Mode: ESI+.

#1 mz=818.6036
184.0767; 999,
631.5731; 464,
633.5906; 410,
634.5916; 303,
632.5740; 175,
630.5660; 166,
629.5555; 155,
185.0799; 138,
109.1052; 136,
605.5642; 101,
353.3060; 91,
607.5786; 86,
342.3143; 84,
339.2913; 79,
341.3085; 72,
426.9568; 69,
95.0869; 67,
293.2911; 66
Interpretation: Assigned ions: 607.5786 C43H75O+, 353.3060 C22H41O3+, 342.3143 C24H40N+, 184.0767 C12H10NO+. Tentatively the lipid PC O-40:7 (C48H84NO7P, [M+H]+). Estimated probability 0.61. Observed at 7.4 min.

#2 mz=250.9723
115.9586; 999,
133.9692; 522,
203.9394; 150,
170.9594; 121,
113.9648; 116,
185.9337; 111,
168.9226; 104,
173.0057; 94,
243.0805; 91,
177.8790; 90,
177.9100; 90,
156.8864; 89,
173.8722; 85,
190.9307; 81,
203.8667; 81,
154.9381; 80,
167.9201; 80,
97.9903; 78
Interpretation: Formula: undetermined. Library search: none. Observed at 8.4 min.

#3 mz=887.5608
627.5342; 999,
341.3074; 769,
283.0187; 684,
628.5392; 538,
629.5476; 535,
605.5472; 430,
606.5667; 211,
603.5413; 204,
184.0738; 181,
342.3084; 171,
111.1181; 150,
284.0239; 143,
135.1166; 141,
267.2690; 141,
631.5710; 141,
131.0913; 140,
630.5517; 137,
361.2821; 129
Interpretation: Likely formula C47H83O13P ([M+H]+, ion C47H84O13P+). Estimated probability 0.74. Observed at 7.5 min.

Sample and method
MS platform: maXis
Run details: run type: blank; method: aqueous extract, maXis
Project: Human dataset
Tags: Human, Gastrointestinal tract
